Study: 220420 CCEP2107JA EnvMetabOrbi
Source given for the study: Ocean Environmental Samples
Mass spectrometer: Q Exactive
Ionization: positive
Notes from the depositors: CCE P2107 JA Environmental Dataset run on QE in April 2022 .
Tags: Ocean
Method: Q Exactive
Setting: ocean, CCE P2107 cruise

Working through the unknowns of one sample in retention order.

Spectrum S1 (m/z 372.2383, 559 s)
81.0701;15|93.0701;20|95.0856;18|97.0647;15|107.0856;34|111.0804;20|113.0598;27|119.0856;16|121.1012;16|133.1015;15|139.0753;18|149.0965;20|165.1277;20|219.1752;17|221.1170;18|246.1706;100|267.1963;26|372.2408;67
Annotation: Tentative formulas, best first: C19H34NO6+ (score 0.89, explains 95%). Assuming C19H34NO6+: peaks explained: 267.1963 C16H27O3+, 246.1706 C12H24NO4+, 219.1752 C15H23O+, 165.1277 C11H17O+, 149.0965 C10H13O+, 139.0753 C8H11O2+, 133.1015 C10H13+, 121.1012 C9H13+, 119.0856 C9H11+, 113.0598 C6H9O2+, 111.0804 C7H11O+, 107.0856 C8H11+, 97.0647 C6H9O+, 95.0856 C7H11+, 93.0701 C7H9+, 81.0701 C6H9+. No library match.

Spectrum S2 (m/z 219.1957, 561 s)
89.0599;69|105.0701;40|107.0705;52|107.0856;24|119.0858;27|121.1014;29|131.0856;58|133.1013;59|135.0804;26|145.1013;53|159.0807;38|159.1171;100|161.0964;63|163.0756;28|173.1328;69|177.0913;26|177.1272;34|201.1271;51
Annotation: Tentative composition C12H27O3+. The call may need more than this one scan.

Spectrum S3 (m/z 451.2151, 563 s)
105.0700;3|123.0264;48 C7H7S+|131.0856;12 C10H11+|145.1013;4 C11H13+|147.0804;4|149.0964;7 C10H13O+|163.0576;4|163.1119;4|177.0738;3|181.0685;4|183.0476;23 C9H11O2S+|191.1067;6 C12H15O2+|195.0844;4|207.1018;8 C12H15O3+|209.1173;15 C12H17O3+|223.0789;14 C12H15O2S+|241.0895;31 C12H17O3S+|268.2638;100
Annotation: Tentative composition C24H35O6S+.

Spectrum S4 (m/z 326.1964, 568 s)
153.0911;3|189.0910;4|207.1017;71 C12H15O3+|235.0966;100|253.1072;60 C13H17O5+ (C4H11N lost)
Annotation: C17H28NO5+; most likely C17H24O5 as [M+NH4]+. No structure assigned.

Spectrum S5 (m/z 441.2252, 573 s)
81.0702;9 C6H9+|93.0702;10 C7H9+|95.0856;11 C7H11+|105.0696;8 C8H9+|107.0856;13 C8H11+|109.0645;8 C7H9O+|109.1015;12 C8H13+|119.0859;8 C9H11+|121.1009;8 C9H13+|131.0852;7 C10H11+|133.1010;7 C10H13+|209.1168;28 C12H17O3+|231.0995;55 C12H16NaO3+|233.1150;57 C12H18NaO3+|237.1120;39 C13H17O4+|293.1759;13 C17H25O4+|423.2493;7|441.2235;100 C24H34NaO6+ precursor
Annotation: C24H34NaO6+; most likely C24H34O6 as [M+Na]+. No structure assigned.

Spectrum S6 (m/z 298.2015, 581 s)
97.0649;12 C6H9O+|121.1014;4 C9H13+|123.0442;19 C7H7O2+|129.0546;4 C6H9O3+|137.0963;13 C9H13O+|149.0599;6 C9H9O2+|151.1119;11 C10H15O+|161.0962;8 C11H13O+|163.1119;13 C11H15O+|165.0912;18 C10H13O2+|179.1069;11 C11H15O2+|207.1018;100|225.1124;27 C12H17O4+ (C4H11N lost)|234.1206;4|239.1280;18 C13H19O4+ (C3H9N lost)|263.1646;9 C16H23O3+ (H2O + NH3 lost)|281.1750;34 C16H25O4+ (NH3 lost)|298.2051;7 C16H28NO4+ precursor
Annotation: C16H28NO4+; most likely C16H24O4 as [M+NH4]+. No structure assigned.

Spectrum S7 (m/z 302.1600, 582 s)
81.0701;24 C6H9+|83.0494;42 C5H7O+|84.0447;28|85.0650;13 C5H9O+|93.0700;11 C7H9+|95.0492;12 C6H7O+|95.0856;22 C7H11+|97.0649;11 C6H9O+|99.0442;31 C5H7O2+|107.0855;27 C8H11+|109.1015;20 C8H13+|119.0855;13 C9H11+|121.1011;16 C9H13+|123.1169;100 C9H15+|125.0960;20 C8H13O+|133.1012;15 C10H13+|253.1801;13|285.1841;36
Annotation: Tentative composition C14H24NO6+.

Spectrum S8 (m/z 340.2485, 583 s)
81.0701;17 C6H9+|91.0544;19 C7H7+|95.0856;29 C7H11+|107.0856;17 C8H11+|109.1012;13 C8H13+|113.0598;22 C6H9O2+|113.0963;16 C7H13O+|137.0598;15 C8H9O2+|155.1432;48 C10H19O+|165.0552;13 C9H9O3+|193.1224;79 C12H17O2+|221.1178;100|221.1533;56 C14H21O2+|239.1281;95 C13H19O4+|277.2166;13 C18H29O2+ (CH5NO2 lost)|287.2006;13 C19H27O2+ (2 H2O + NH3 lost)|305.1748;19|305.2112;22 C19H29O3+ (H2O + NH3 lost)
Annotation: Tentative composition C19H34NO4+.

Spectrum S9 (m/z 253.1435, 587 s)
85.0286;22 C4H5O2+|115.0391;11 C5H7O3+|119.0857;11 C9H11+|123.0806;13 C8H11O+|127.0755;11 C7H11O2+|133.1013;47 C10H13+|137.0600;27 C8H9O2+|137.0963;23 C9H13O+|147.1171;21 C11H15+|153.0549;74 C8H9O3+|165.0550;59 C9H9O3+ (C5H12O lost)|175.1121;22 C12H15O+ (C2H6O3 lost)|177.1276;24 C12H17O+ (C2H4O3 lost)|193.1226;43 C12H17O2+ (C2H4O2 lost)|197.0811;15 C10H13O4+ (C4H8 lost)|203.1069;15 C13H15O2+ (CH6O2 lost)|221.1176;100 C13H17O3+ (CH4O lost)|253.1436;11 C14H21O4+ precursor
Annotation: C14H21O4+; most likely C14H20O4 as [M+H]+. No structure assigned.

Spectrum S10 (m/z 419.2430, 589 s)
79.0545;13 C6H7+|93.0700;20 C7H9+|105.0700;20 C8H9+|107.0856;27 C8H11+|119.0857;12 C9H11+|121.0649;20 C8H9O+|121.1013;17 C9H13+|131.0857;97 C10H11+|133.1013;19 C10H13+|145.1013;29 C11H13+|147.1169;12 C11H15+|149.0963;88 C10H13O+|151.1119;13 C10H15O+|163.1120;26 C11H15O+|167.1068;38 C10H15O2+|191.1068;45 C12H15O2+|193.1226;17 C12H17O2+|209.1174;100 C12H17O3+
Annotation: C24H35O6+; most likely C24H34O6 as [M+H]+. No structure assigned.

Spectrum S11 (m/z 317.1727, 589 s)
81.0701;2|93.0700;2 C7H9+|95.0492;2|95.0856;2 C7H11+|105.0336;3 C7H5O+|106.0370;2|107.0857;2 C8H11+|109.1014;2|119.0856;3 C9H11+|121.1013;2 C9H13+|133.1012;2|149.0599;11 C9H9O2+|150.0633;10|151.0653;7|261.1101;49 C13H18NaO4+ (C4H8 lost)|299.1646;2|299.2011;4|317.1731;100 C17H26NaO4+ precursor
Annotation: Tentative composition C17H26NaO4+.

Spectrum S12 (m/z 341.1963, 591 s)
81.0702;10 C6H9+|85.0286;7 C4H5O2+|95.0857;10 C7H11+|107.0857;7 C8H11+|109.1012;8 C8H13+|113.0234;9 C5H5O3+|119.0858;6 C9H11+|121.1013;8 C9H13+|133.1017;6 C10H13+|145.0498;7 C6H9O4+|155.1433;12 C10H19O+|156.1467;11|197.1534;15 C12H21O2+|207.1018;100 C12H15O3+|235.0968;54|253.1065;13 C13H17O5+ (C5H12O lost)|267.1230;33 C14H19O5+ (C4H10O lost)|296.2952;84
Annotation: C18H29O6+; most likely C18H28O6 as [M+H]+. No structure assigned. A better scan would help confirm this.

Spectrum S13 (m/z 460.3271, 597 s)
81.0701;11 C6H9+|93.0700;10 C7H9+|95.0856;13 C7H11+|105.0701;11 C8H9+|107.0857;15 C8H11+|109.0651;12 C7H9O+|109.1015;12 C8H13+|111.1169;100 C8H15+|119.0856;33 C9H11+|121.1013;15 C9H13+|123.0810;10 C8H11O+|135.0806;13 C9H11O+|149.0962;10 C10H13O+|155.1071;10 C9H15O2+|167.0705;28 C9H11O3+|199.1693;62 C12H23O2+|236.1497;68 C10H22NO5+|442.3538;25
Annotation: Tentative composition C24H46NO7+.

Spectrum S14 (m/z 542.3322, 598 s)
81.0702;37 C6H9+|83.0494;36 C5H7O+|91.0542;42 C7H7+|93.0701;36 C7H9+|95.0857;29 C7H11+|105.0699;46 C8H9+|107.0856;33 C8H11+|119.0856;44 C9H11+|121.1012;54 C9H13+|129.0546;58 C6H9O3+|131.0856;58 C10H11+|133.1012;100 C10H13+|145.1014;49 C11H13+|147.1169;67 C11H15+|149.0962;32 C10H13O+|171.1170;41 C13H15+|213.1639;89 C16H21+|231.1747;52 C16H23O+
Annotation: C28H48NO9+; most likely C28H44O9 as [M+NH4]+. No structure assigned.

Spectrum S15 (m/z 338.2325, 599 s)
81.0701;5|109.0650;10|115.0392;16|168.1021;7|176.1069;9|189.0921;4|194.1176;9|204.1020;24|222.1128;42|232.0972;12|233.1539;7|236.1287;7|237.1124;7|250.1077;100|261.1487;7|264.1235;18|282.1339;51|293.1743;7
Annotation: Tentative composition C19H32NO4+. A better scan would help confirm this. Some main peaks are unassigned, so the spectrum may be mixed.

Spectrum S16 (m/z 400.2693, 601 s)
81.0703;18 C6H9+|85.0287;40 C4H5O2+|95.0856;25 C7H11+|107.0858;17 C8H11+|109.1014;25 C8H13+|165.0912;19 C10H13O2+|179.1068;22 C11H15O2+|193.1225;31 C12H17O2+|207.1019;19 C12H15O3+|211.1328;18 C12H19O3+|221.1174;53|225.1117;22 C12H17O4+|239.1279;81 C13H19O4+|249.1853;17 C16H25O2+|267.1957;86 C16H27O3+|283.2636;100 C18H35O2+|295.1906;67 C17H27O4+|297.2982;64
Annotation: Tentative composition C21H38NO6+.

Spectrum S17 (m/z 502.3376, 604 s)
181.0496;7 C9H9O4+|191.1070;4|209.1173;32 C12H17O3+|219.1018;4|237.1124;100 C13H17O4+|265.1802;4|293.1750;52|355.1752;8|411.2381;95|429.2487;17 C22H37O8+ (C4H11N lost)
Annotation: Tentative composition C26H48NO8+.

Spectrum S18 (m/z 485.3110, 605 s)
81.0701;14 C6H9+|93.0700;11 C7H9+|95.0854;9 C7H11+|97.0649;9 C6H9O+|107.0857;11 C8H11+|109.1012;11 C8H13+|119.0858;9 C9H11+|121.1014;11 C9H13+|123.0802;9 C8H11O+|133.0861;11 C6H13O3+|181.0496;9 C9H9O4+|191.1067;11 C12H15O2+|209.1170;46 C12H17O3+|219.1021;11 C13H15O3+|237.1124;100 C13H17O4+|293.1751;51 C17H25O4+|355.1756;11 C18H27O7+|411.2381;66 C22H35O7+ (C4H10O lost)
Annotation: C26H45O8+; most likely C26H44O8 as [M+H]+. No structure assigned. Class: Carboxylic acids and derivatives.
Structure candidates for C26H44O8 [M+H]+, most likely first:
tetrabutyl cyclohexane-1,2,4,5-tetracarboxylate, CCCCOC(=O)C1CC(C(=O)OCCCC)C(C(=O)OCCCC)CC1C(=O)OCCCC (0.19)
CC(C)COC(=O)C1CC(C(=O)OCC(C)C)C(C(=O)OCC(C)C)CC1C(=O)OCC(C)C (0.16)
tetrabutyl cyclohexane-1,1,2,2-tetracarboxylate, CCCCOC(=O)C1(C(=O)OCCCC)CCCCC1(C(=O)OCCCC)C(=O)OCCCC (0.04)
CC(C)COC(=O)C1(C(=O)OCC(C)C)CCCCC1(C(=O)OCC(C)C)C(=O)OCC(C)C (0.03)
not listed (0.58)

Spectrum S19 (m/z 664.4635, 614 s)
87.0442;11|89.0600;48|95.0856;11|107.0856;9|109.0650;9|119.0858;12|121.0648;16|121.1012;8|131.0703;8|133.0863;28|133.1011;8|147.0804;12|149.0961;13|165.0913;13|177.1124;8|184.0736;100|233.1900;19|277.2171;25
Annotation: By mass alone: 165.0913 C10H13O2+, 149.0961 C10H13O+, 133.1011 C10H13+, 133.0863 C6H13O3+, 131.0703 C6H11O3+, 121.1012 C9H13+, 121.0648 C8H9O+, 119.0858 C9H11+, 109.0650 C7H9O+, 107.0856 C8H11+, 95.0856 C7H11+, 89.0600 C4H9O2+, 87.0442 C4H7O2+. Formula: undetermined. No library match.

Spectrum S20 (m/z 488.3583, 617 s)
87.0442;8 C4H7O2+|89.0598;100|93.0700;7 C7H9+|121.0649;61 C8H9O+|133.0860;70|147.0806;17 C10H11O+|149.0962;5 C10H13O+|165.0912;51 C10H13O2+|177.1125;17|209.1173;19 C12H17O3+|233.1553;6|233.1902;28 C16H25O+ from *CCOc1ccc(C(C)(C)CC(C)(C)C)cc1|271.1544;7 C14H23O5+|277.2166;43|315.1802;5 C16H27O6+|321.2422;7|359.2068;78 C18H31O7+ from *c1ccc(OCCOCCOCCOCCOCCOCCO)cc1|471.3321;45 C26H47O7+ (NH3 lost)
Annotation: Likely CC(C)(C)CC(C)(C)c1ccc(OCCOCCOCCOCCOCCOCCO)cc1 (C26H46O7, [M+NH4]+). Class: Benzene and substituted derivatives.
Structure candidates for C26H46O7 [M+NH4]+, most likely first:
CC(C)(C)CC(C)(C)c1ccc(OCCOCCOCCOCCOCCOCCO)cc1 (0.78)
not listed (0.22)

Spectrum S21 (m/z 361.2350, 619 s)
105.0336;57 C7H5O+|106.0369;30|163.0756;100 C10H11O2+|164.0789;98|361.2354;67 C20H34NaO4+ precursor
Annotation: Tentative composition C20H34NaO4+.

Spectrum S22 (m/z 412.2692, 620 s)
81.0703;4 C6H9+|93.0701;4 C7H9+|107.0855;5 C8H11+|119.0855;5 C9H11+|157.1011;5 C12H13+|159.1170;5 C12H15+|167.1068;9 C10H15O2+|183.1171;5 C14H15+|191.1064;10 C12H15O2+|195.1019;5 C11H15O3+|201.1276;5 C14H17O+|209.1166;6 C12H17O3+|219.1020;6 C13H15O3+|237.1124;35 C13H17O4+|265.1801;100 C16H25O3+|293.1750;9 C17H25O4+|317.2119;7 C20H29O3+ (C2H9NO3 lost)|377.2322;12 C22H33O5+ (H2O + NH3 lost)
Annotation: C22H38NO6+; most likely C22H34O6 as [M+NH4]+. No structure assigned.

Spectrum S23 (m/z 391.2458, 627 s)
149.0235;100 C8H5O3+|167.0341;9 C8H7O4+|335.1830;29 C17H28NaO5+ (C4H8 lost)|391.2451;12 C21H36NaO5+ precursor
Annotation: Tentative composition C21H36NaO5+.

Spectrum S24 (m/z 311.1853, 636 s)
111.0438;5 C6H7O2+|153.0543;10 C8H9O3+|181.0492;5 C9H9O4+|181.1218;3|191.1062;5 C12H15O2+|209.1167;100 C12H17O3+|237.1116;69 C13H17O4+ (C4H10O lost)|255.1220;12 C13H19O5+ (C4H8 lost)|293.1740;5|311.1845;4 C17H27O5+ precursor
Annotation: Tentative composition C17H27O5+.

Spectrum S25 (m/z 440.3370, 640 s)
81.0701;14 C6H9+|85.0286;58 C4H5O2+|95.0856;18 C7H11+|109.1014;29 C8H13+|121.0648;13 C8H9O+|139.0760;23 C8H11O2+|141.0909;24 C8H13O2+|149.0960;28 C10H13O+|156.1379;15 C9H18NO+|181.0862;87 C10H13O3+|197.1537;31 C12H21O2+|209.1173;82 C12H17O3+|221.1176;100 C13H17O3+|255.1230;13 C13H19O5+|261.1844;37|277.1805;26|293.1022;15|367.2122;24
Annotation: Tentative composition C25H46NO5+. This ion alone may not settle the call.
